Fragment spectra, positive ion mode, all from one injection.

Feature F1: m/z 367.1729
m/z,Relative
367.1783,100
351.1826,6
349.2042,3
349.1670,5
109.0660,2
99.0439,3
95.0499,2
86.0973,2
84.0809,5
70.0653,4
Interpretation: Small ions: 109.0660 C7H9O+, 95.0499 C6H7O+, 86.0973 C5H12N+, 84.0809 C5H10N+, 70.0653 C4H8N+. Possible markers: 86.0973 (leucine or isoleucine immonium), 84.0809 (lysine or pipecolate immonium), 70.0653 (proline immonium). Observed at 129 s.

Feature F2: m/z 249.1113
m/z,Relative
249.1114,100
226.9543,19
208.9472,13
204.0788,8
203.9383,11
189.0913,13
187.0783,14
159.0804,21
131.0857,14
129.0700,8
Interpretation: Neutral losses: C2H4O2 to 189.0913. Small ions: 131.0857 C10H11+, 129.0700 C10H9+. Observed at 129 s.

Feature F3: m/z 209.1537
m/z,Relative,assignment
209.1536,29,C13H21O2+ (precursor)
153.0909,33,C9H13O2+
151.1117,64,C10H15O+
149.0598,29,
133.1012,55,C10H13+
125.0962,45,
123.0804,100,
99.0440,61,C5H7O2+
93.0698,30,C7H9+
71.0494,42,C4H7O+
Interpretation: Ion C13H21O2+, likely [M+H]+ of C13H20O2; structure open. Observed at 131 s.
Possible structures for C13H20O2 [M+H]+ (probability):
- 22% CC(=O)C=CC12OC1(C)CCCC2(C)C
- 9% 3,5,5-trimethyl-4-(3-oxobutyl)cyclohex-2-en-1-one, CC(=O)CCC1C(C)=CC(=O)CC1(C)C
- 69% other

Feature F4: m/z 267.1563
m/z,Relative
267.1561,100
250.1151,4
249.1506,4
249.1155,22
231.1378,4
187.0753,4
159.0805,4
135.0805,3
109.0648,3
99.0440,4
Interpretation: Ion formula probably C13H24NaO4+. This ion alone may not settle the call. Observed at 133 s.

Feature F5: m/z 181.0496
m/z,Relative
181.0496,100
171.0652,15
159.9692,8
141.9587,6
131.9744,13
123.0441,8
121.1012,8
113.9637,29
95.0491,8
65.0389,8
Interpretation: Composition C9H9O4+; not identified further. Possibly formed in the source. Observed at 134 s.

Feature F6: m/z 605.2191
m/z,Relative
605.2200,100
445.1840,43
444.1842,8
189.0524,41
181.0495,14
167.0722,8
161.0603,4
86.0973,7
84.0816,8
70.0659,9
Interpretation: Small ions: 86.0973 C5H12N+, 84.0816 C5H10N+, 70.0659 C4H8N+. Possible markers: 86.0973 (leucine or isoleucine immonium), 84.0816 (lysine or pipecolate immonium), 70.0659 (proline immonium). Observed at 135 s.

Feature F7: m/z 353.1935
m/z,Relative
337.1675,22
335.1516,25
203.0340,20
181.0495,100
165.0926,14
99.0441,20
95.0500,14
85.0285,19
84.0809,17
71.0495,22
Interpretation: Small ions: 95.0500 C6H7O+, 85.0285 C4H5O2+, 84.0809 C5H10N+. Possible markers: 84.0809 (lysine or pipecolate immonium). Observed at 136 s.

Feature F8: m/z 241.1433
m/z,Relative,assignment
207.1016,24,C12H15O3+
183.1017,6,C10H15O3+
179.1066,12,C11H15O2+
161.0958,8,C11H13O+
125.0962,38,
107.0855,30,C8H11+
100.0473,6,
99.0440,100,C5H7O2+
71.0494,13,C4H7O+
59.0495,10,C3H7O+
Interpretation: Ion C13H21O4+, likely [M+H]+ of C13H20O4; structure open. Observed at 138 s.
Possible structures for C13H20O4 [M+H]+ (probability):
- 13% 6,6-dimethylundecane-2,5,7,10-tetrone, CC(=O)CCC(=O)C(C)(C)C(=O)CCC(C)=O (in silico)
- 8% tridecane-2,5,9,12-tetrone, CC(=O)CCC(=O)CCCC(=O)CCC(C)=O
- 3% CC12CCC3(OO1)C(C)(C)CCC(=O)C3(C)O2
- 76% other

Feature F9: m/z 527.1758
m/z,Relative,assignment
325.0917,5,C15H17O8+
199.0605,6,C9H11O5+
185.0809,13,C9H13O4+
182.0531,10,
181.0496,100,C9H9O4+
169.0494,3,
155.0704,4,C8H11O3+
153.0548,5,C8H9O3+
151.0390,15,C8H7O3+
81.0336,3,
Interpretation: [M+H]+ of C24H30O13; a weak lead is COc1cc(C(=O)OCC2OC(Oc3cc(OC)c(OC)c(OC)c3)C(O)C(O)C2O)cc(OC)c1O or something close to it. Observed at 140 s.
Possible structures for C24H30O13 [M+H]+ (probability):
- 12% COc1cc(C(=O)OCC2OC(Oc3cc(OC)c(OC)c(OC)c3)C(O)C(O)C2O)cc(OC)c1O
- 4% COc1cc(OC)c(OC2OC(COC(=O)c3cc(OC)c(O)c(OC)c3)C(O)C(O)C2O)c(OC)c1 (in silico)
- 84% other

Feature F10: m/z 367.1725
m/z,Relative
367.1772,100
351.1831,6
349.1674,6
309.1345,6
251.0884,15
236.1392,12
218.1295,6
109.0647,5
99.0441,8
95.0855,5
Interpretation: Small ions: 95.0855 C7H11+. Observed at 141 s.

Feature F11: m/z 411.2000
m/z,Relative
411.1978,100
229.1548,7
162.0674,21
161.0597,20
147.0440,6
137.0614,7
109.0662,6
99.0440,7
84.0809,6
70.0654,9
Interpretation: Small ions: 109.0662 C7H9O+, 84.0809 C5H10N+, 70.0654 C4H8N+. Possible markers: 84.0809 (lysine or pipecolate immonium), 70.0654 (proline immonium). Observed at 142 s.

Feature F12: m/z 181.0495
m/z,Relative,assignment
181.0495,100,C9H9O4+ (precursor)
171.0651,15,
142.0262,4,
125.0598,4,C7H9O2+
113.9638,8,
110.0363,4,
97.0647,3,C6H9O+
85.0284,6,C4H5O2+
67.0545,4,C5H7+
65.0389,7,C5H5+
Interpretation: Composition C9H9O4+; not identified further. Possibly formed in the source. Observed at 145 s.

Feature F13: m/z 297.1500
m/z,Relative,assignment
279.1371,46,C19H19O2+
237.0909,31,C16H13O2+
211.0754,26,C14H11O2+
199.0755,22,C13H11O2+
177.0909,13,C11H13O2+
134.0682,12,
133.0649,100,C9H9O+
132.0576,23,
131.0492,43,C9H7O+
107.0491,59,C7H7O+
Interpretation: Ion C19H21O3+, likely [M+H]+ of C19H20O3; structure open. Observed at 148 s.

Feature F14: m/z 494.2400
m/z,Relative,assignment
298.1508,13,
297.1475,59,C19H21O3+
280.1407,21,
279.1372,100,
237.0906,17,C16H13O2+
225.0910,11,C15H13O2+
211.0751,14,C14H11O2+
133.0648,34,C9H9O+
107.0491,25,C7H7O+
85.0284,15,C4H5O2+
Interpretation: Ion C25H36NO9+, likely [M+NH4]+ of C25H32O9; structure open. Observed at 148 s.

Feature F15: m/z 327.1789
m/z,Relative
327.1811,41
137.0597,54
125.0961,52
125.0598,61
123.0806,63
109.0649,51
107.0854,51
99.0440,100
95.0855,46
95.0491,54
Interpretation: Small ions: 107.0854 C8H11+, 95.0855 C7H11+. Tentative formulas, best first: C17H27O6+ 0.28. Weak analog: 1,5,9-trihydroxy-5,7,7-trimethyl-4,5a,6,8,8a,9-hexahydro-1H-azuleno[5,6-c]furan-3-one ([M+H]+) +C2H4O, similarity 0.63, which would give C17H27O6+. Observed at 149 s.

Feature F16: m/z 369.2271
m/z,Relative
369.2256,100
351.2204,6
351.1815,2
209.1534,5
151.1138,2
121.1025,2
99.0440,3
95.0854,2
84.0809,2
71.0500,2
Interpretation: Small ions: 121.1025 C9H13+, 95.0854 C7H11+, 84.0809 C5H10N+, 71.0500 C4H7O+. Possible markers: 84.0809 (lysine or pipecolate immonium). Tentative formulas, best first: C21H29N4O2+ 0.34. Observed at 149 s.

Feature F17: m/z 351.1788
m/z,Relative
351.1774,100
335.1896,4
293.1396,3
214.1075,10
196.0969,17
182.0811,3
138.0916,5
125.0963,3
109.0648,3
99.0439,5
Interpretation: No confident match or formula. Observed at 153 s.

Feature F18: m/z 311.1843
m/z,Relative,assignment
251.0696,43,
209.1171,56,C12H17O3+
166.0885,27,
151.0389,100,C8H7O3+
125.0962,44,
125.0598,42,C7H9O2+
124.0758,97,
123.0805,34,
109.0648,32,C7H9O+
99.0439,33,C5H7O2+
Interpretation: Ion formula probably C17H27O5+. Observed at 154 s.

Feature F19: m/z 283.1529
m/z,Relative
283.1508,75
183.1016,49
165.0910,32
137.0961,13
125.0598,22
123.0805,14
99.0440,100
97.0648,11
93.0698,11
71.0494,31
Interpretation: Neutral losses: C6H10O4 to 137.0961. Tentative formulas, best first: C15H23O5+ 0.85. If C15H23O5+: fragment formulas: 183.1016 C10H15O3+, 165.0910 C10H13O2+, 137.0961 C9H13O+, 125.0598 C7H9O2+, 99.0440 C5H7O2+, 97.0648 C6H9O+, 93.0698 C7H9+, 71.0494 C4H7O+. Observed at 160 s.

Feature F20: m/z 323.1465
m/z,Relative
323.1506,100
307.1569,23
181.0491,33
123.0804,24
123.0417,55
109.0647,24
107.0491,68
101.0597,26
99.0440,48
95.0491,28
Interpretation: Tentative formulas, best first: C15H24NaO6+ 0.10. Observed at 162 s.

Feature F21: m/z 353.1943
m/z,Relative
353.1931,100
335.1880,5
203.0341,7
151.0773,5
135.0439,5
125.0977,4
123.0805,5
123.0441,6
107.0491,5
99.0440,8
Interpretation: Not annotated. Observed at 164 s.

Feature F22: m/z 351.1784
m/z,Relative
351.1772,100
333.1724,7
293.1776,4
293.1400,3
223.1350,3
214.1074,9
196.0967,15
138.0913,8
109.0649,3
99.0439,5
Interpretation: Ion formula probably C17H28NaO6+. This scan alone may not settle the call. Observed at 164 s.

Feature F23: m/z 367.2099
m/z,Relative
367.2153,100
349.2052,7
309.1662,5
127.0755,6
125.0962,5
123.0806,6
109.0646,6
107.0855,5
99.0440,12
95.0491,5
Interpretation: Small ions: 107.0855 C8H11+. Observed at 164 s.

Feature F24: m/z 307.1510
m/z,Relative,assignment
307.1503,100,C15H24NaO5+ (precursor)
289.1487,11,
288.1410,26,
246.1316,17,
181.0522,7,
149.0961,7,C10H13O+
123.0804,9,
109.0647,9,C7H9O+
107.0856,7,C8H11+
99.0440,14,C5H7O2+
Interpretation: Ion C15H24NaO5+, likely [M+Na]+ of C15H24O5; structure open. This scan alone may not settle the call. Observed at 165 s.

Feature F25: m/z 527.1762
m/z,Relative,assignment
325.0908,5,C15H17O8+
199.0601,6,C9H11O5+
185.0808,16,C9H13O4+
182.0529,11,
181.0494,100,C9H9O4+
155.0702,5,C8H11O3+
153.0545,6,C8H9O3+
140.0467,3,
81.0335,3,
Interpretation: [M+H]+ of C24H30O13; a weak lead is COc1cc(C(=O)OCC2OC(Oc3cc(OC)c(OC)c(OC)c3)C(O)C(O)C2O)cc(OC)c1O or something close to it. Likely class: Tannins. Observed at 170 s.
Possible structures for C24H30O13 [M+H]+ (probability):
- 12% COc1cc(C(=O)OCC2OC(Oc3cc(OC)c(OC)c(OC)c3)C(O)C(O)C2O)cc(OC)c1O
- 4% COc1cc(OC)c(OC2OC(COC(=O)c3cc(OC)c(O)c(OC)c3)C(O)C(O)C2O)c(OC)c1 (in silico)
- 84% other

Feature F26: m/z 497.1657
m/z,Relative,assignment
295.0801,6,C14H15O7+
275.0907,3,
185.0809,16,C9H13O4+
169.0495,15,C8H9O4+
153.0546,6,C8H9O3+
152.0423,10,
151.0390,100,C8H7O3+
125.0598,5,C7H9O2+
109.0284,3,
81.0335,4,
Interpretation: [M+H]+ of C23H28O12; a weak lead is COc1cc(C(=O)OCC2OC(Oc3cc(OC)c(OC)c(OC)c3)C(O)C(O)C2O)ccc1O or something close to it. Observed at 172 s.
Possible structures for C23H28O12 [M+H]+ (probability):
- 42% COc1cc(C(=O)OCC2OC(Oc3cc(OC)c(OC)c(OC)c3)C(O)C(O)C2O)ccc1O
- 58% other

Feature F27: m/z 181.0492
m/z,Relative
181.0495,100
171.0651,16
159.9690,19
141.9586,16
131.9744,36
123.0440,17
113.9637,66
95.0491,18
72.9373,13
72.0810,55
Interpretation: Composition C9H9O4+; not identified further. Some main peaks are unassigned, so the spectrum may be mixed. Observed at 173 s.

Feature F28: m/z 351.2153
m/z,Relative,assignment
351.2200,100,C20H31O5+ (precursor)
333.2089,6,C20H29O4+
293.1399,4,C16H21O5+
237.1096,3,
235.0940,2,
167.0695,3,C9H11O3+
166.0861,8,
148.0757,3,
109.0647,2,C7H9O+
99.0440,4,C5H7O2+
Interpretation: Ion formula probably C20H31O5+. Observed at 175 s.

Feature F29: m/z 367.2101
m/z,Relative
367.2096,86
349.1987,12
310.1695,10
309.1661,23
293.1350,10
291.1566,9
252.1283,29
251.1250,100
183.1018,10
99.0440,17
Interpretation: Reads as magnesium adduct ion (MgC16H36O5Cl+). Observed at 175 s.

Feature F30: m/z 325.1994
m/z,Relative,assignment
325.2037,100,C18H29O5+ (precursor)
209.1153,43,
183.1016,38,C10H15O3+
125.0976,36,
109.0649,37,C7H9O+
99.0440,77,C5H7O2+
97.0649,32,C6H9O+
95.0855,37,C7H11+
95.0492,36,C6H7O+
71.0494,34,C4H7O+
Interpretation: Ion formula probably C18H29O5+. Observed at 186 s.

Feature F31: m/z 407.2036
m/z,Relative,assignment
407.2027,100,C20H32NaO7+ (precursor)
389.1923,8,C20H30NaO6+
293.1348,11,C14H22NaO5+
257.0437,7,
252.1286,10,
251.1250,66,C12H20NaO4+
233.1146,6,C12H18NaO3+
167.0715,7,C9H11O3+
99.0442,7,C5H7O2+
59.0496,6,C3H7O+
Interpretation: Ion C20H32NaO7+, likely [M+Na]+ of C20H32O7; structure open. This scan alone may not settle the call. Observed at 193 s.

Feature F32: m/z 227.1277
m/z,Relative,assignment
227.1276,99,C12H19O4+ (precursor)
181.9508,27,
181.1223,20,C11H17O2+
163.9401,40,
163.1116,100,C11H15O+
145.1012,31,C11H13+
135.1169,62,C10H15+
107.0855,22,C8H11+
95.0855,29,C7H11+
93.0698,23,C7H9+
Interpretation: Ion C12H19O4+, likely [M+H]+ of C12H18O4; structure open. Observed at 194 s.

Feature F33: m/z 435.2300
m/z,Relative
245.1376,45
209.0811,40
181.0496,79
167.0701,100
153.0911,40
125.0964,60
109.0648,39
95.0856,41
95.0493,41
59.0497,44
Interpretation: Small ions: 95.0856 C7H11+, 59.0497 C3H7O+. Observed at 198 s.

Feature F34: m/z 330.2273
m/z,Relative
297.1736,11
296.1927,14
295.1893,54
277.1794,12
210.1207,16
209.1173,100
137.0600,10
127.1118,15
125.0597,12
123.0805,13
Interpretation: Ion C17H32NO5+, likely [M+NH4]+ of C17H28O5; structure open. Some main peaks are unassigned, so the spectrum may be mixed. Observed at 200 s.

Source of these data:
Species: Homo sapiens
MS platform: Q Exactive
Preparation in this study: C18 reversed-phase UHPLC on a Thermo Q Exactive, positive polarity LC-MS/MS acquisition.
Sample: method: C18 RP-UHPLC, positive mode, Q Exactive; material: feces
Study: ONR HumanStudy
Repository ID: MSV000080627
